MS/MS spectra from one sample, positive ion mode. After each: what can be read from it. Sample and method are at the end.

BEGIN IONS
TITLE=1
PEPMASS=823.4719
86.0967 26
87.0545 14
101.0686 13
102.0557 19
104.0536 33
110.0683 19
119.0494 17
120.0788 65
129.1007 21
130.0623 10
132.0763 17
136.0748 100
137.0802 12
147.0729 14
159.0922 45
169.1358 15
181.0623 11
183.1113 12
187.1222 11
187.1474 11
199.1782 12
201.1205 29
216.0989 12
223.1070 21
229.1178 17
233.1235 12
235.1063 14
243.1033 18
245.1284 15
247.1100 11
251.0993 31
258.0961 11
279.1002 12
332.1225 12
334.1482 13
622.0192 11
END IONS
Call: Small ions: 87.0545 C3H7N2O+, 86.0967 C5H12N+. Commonly read as 86.0967 (leucine or isoleucine immonium), though other structures fit. Observed at 5.3 min.

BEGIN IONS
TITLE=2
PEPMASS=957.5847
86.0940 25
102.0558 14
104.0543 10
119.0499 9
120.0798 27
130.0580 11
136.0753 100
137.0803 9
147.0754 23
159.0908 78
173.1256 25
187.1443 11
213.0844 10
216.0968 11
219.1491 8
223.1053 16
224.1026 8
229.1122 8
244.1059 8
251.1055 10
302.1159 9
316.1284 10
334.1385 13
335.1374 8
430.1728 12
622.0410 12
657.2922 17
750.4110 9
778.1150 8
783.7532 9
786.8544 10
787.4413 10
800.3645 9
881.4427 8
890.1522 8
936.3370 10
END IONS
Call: Small ions: 159.0908 C10H11N2+, 147.0754 C5H11N2O3+, 120.0798 C8H10N+. Commonly read as 159.0908 (tryptophan immonium), 120.0798 (phenylalanine immonium), though other structures fit. Observed at 5.3 min.

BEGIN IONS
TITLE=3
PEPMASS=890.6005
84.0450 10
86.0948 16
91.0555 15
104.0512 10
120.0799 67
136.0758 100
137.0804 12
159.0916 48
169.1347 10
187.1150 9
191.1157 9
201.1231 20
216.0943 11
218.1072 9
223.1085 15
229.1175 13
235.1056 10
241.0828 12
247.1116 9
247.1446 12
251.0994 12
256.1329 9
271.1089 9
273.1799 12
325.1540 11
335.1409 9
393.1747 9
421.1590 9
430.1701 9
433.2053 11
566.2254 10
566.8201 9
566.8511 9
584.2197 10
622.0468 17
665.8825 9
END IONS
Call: Small ions: 136.0758 C8H10NO+, 120.0799 C8H10N+, 84.0450 C4H6NO+. Commonly read as 136.0758 (tyrosine immonium), 120.0799 (phenylalanine immonium), though other structures fit. Observed at 5.4 min.

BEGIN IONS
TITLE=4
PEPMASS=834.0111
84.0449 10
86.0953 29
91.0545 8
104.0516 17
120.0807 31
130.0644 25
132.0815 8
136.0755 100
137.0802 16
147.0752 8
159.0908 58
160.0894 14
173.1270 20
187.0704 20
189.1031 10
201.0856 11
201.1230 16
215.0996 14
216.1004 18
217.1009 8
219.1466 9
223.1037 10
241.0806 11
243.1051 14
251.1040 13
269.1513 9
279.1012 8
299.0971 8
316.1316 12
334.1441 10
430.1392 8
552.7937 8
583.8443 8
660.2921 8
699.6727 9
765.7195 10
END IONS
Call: Small ions: 159.0908 C10H11N2+, 147.0752 C5H11N2O3+, 136.0755 C8H10NO+, 130.0644 C9H8N+, 120.0807 C8H10N+, 91.0545 C7H7+, 86.0953 C5H12N+, 84.0449 C4H6NO+. Commonly read as 159.0908 (tryptophan immonium), 136.0755 (tyrosine immonium), 130.0644 (indole methylene), though other structures fit. Observed at 5.4 min.

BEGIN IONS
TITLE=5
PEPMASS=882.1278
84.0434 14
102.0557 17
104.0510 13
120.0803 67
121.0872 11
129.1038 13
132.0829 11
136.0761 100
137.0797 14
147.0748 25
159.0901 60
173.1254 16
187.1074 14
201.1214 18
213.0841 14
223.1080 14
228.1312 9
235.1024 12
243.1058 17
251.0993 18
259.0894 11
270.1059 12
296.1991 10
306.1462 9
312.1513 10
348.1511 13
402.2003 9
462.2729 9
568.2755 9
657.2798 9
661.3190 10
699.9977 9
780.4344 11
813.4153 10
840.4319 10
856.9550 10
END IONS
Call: Small ions: 136.0761 C8H10NO+, 120.0803 C8H10N+, 84.0434 C4H6NO+. Commonly read as 136.0761 (tyrosine immonium), 120.0803 (phenylalanine immonium), though other structures fit. Observed at 5.4 min.

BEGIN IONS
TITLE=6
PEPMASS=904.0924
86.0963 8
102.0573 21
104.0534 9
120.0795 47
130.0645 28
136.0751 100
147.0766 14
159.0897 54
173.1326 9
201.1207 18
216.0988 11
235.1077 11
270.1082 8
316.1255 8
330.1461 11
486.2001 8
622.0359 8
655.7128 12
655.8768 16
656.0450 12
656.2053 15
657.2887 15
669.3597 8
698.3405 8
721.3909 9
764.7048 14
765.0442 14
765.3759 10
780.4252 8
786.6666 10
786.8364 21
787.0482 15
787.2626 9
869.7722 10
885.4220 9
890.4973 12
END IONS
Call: Small ions: 173.1326 C13H17+, 130.0645 C9H8N+, 120.0795 C8H10N+, 86.0963 C5H12N+. Commonly read as 130.0645 (indole methylene), 120.0795 (phenylalanine immonium), though other structures fit. Observed at 5.4 min.

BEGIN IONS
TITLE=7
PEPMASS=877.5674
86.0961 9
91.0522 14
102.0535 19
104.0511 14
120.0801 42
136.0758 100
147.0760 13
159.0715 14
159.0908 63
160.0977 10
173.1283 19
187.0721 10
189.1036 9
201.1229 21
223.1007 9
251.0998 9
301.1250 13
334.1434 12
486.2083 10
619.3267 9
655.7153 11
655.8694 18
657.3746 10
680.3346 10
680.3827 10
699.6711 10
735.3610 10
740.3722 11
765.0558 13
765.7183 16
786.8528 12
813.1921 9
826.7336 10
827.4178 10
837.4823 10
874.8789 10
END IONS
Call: Small ions: 159.0908 C10H11N2+, 147.0760 C5H11N2O3+, 136.0758 C8H10NO+, 120.0801 C8H10N+, 86.0961 C5H12N+. Commonly read as 159.0908 (tryptophan immonium), 136.0758 (tyrosine immonium), 120.0801 (phenylalanine immonium), though other structures fit. Observed at 5.4 min.

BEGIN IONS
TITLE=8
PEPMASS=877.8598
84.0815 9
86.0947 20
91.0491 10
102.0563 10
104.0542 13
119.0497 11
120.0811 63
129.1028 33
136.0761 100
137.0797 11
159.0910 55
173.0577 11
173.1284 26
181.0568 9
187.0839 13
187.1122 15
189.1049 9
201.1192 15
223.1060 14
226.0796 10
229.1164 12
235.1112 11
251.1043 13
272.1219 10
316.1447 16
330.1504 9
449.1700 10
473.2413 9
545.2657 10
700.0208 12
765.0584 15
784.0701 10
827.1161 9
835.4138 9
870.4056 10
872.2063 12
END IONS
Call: Small ions: 159.0910 C10H11N2+, 136.0761 C8H10NO+, 120.0811 C8H10N+, 84.0815 C5H10N+. Commonly read as 159.0910 (tryptophan immonium), 136.0761 (tyrosine immonium), 120.0811 (phenylalanine immonium), though other structures fit. Observed at 5.5 min.

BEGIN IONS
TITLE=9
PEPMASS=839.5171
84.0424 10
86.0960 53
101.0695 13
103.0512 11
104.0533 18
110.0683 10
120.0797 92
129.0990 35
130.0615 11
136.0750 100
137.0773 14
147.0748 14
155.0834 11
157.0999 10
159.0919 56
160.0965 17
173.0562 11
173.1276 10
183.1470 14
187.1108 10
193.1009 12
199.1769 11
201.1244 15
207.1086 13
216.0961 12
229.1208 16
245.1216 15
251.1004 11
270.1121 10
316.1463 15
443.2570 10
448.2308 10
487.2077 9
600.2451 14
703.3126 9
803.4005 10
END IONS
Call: Small ions: 157.0999 C12H13+, 120.0797 C8H10N+, 86.0960 C5H12N+. Commonly read as 120.0797 (phenylalanine immonium), 86.0960 (leucine or isoleucine immonium), though other structures fit. Observed at 5.5 min.

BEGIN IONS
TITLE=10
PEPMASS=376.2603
108.0435 9 C6H6NO+
138.9689 5
175.9801 7
192.0598 6
209.1295 18
221.1327 6
292.2030 23 C18H28O3+•
293.1898 12
294.1870 8
302.1841 41 C17H24N3O2+ loss of C4H10O
358.2508 9
376.2575 100 C21H34N3O3+ (precursor)
END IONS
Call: [M+H]+ of C21H33N3O3; best candidate, uncertain: CC(C)(C)C(=O)Nc1cc(NC(=O)C(C)(C)C)cc(NC(=O)C(C)(C)C)c1. This scan alone may not settle the call. (p = 0.55). Observed at 5.8 min.
Ranked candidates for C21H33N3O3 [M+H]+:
  CC(C)(C)C(=O)Nc1cc(NC(=O)C(C)(C)C)cc(NC(=O)C(C)(C)C)c1 (0.55)
  N-[3,5-bis(2-methylbutanoylamino)phenyl]-2-methylbutanamide, CCC(C)C(=O)Nc1cc(NC(=O)C(C)CC)cc(NC(=O)C(C)CC)c1 (0.03)
  other (0.42)

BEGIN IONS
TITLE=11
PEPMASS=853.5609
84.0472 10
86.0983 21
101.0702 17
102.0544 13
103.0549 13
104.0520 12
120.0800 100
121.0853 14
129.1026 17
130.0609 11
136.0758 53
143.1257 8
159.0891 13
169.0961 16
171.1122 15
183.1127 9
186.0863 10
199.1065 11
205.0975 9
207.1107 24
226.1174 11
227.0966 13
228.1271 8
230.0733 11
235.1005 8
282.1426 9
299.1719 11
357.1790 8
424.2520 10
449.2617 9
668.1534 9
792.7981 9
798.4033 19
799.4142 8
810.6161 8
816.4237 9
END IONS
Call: Small ions: 136.0758 C8H10NO+, 129.1026 C6H13N2O+, 120.0800 C8H10N+, 103.0549 C8H7+, 102.0544 C4H8NO2+, 101.0702 C4H9N2O+. Commonly read as 136.0758 (tyrosine immonium), 120.0800 (phenylalanine immonium), though other structures fit. Observed at 5.9 min.

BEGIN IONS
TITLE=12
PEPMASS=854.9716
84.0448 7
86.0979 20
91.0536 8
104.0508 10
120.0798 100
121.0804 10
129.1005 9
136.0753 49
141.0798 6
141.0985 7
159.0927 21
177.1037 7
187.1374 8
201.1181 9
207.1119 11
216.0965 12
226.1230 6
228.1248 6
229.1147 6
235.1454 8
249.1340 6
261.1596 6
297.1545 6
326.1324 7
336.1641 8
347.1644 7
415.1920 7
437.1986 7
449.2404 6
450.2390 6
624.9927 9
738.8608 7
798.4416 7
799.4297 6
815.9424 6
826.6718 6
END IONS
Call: Small ions: 120.0798 C8H10N+, 91.0536 C7H7+, 84.0448 C4H6NO+. Commonly read as 120.0798 (phenylalanine immonium), though other structures fit. Observed at 5.9 min.

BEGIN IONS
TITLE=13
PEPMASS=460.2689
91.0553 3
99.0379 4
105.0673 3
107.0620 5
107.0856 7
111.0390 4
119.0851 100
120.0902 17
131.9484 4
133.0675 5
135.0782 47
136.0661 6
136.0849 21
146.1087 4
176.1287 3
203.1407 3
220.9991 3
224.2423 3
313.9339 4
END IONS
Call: Small ions: 119.0851 C9H11+, 107.0856 C8H11+. Observed at 6.0 min.

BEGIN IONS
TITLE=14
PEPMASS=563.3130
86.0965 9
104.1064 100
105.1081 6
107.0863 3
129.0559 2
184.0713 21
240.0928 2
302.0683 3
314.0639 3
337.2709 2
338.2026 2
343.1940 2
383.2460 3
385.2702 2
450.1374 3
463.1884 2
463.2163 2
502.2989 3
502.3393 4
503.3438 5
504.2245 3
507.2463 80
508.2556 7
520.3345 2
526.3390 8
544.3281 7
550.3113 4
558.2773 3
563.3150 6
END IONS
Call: Small ions: 104.1064 C5H14NO+, 86.0965 C5H12N+. Commonly read as 104.1064 (choline), though other structures fit. Observed at 6.5 min.

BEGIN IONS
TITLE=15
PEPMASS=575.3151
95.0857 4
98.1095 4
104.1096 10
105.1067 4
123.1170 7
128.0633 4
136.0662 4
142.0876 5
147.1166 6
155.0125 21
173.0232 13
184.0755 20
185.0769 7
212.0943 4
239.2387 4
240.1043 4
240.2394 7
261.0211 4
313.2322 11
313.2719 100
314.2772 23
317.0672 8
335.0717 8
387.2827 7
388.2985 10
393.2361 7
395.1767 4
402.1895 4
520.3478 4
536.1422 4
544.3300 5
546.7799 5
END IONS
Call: Small ions: 147.1166 C11H15+, 123.1170 C9H15+. Observed at 6.5 min.

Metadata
Sample origin: Mus musculus
Instrument: maXis
This injection: extract: methanol-water (7:3); health: healthy; treatment: gavage of phenylalanocholic, leucocholic and tyrosocholic acid mix; material: liver; method: C18 reverse phase, ESI positive, maXis Impact HD; background: antibiotic treated (ampicillin, vancomycin, neomycin, metronidazole)
Project: Antibiotic Mice All Tissue
Tags: Antibiotics, Bile Acids, Mice tissue
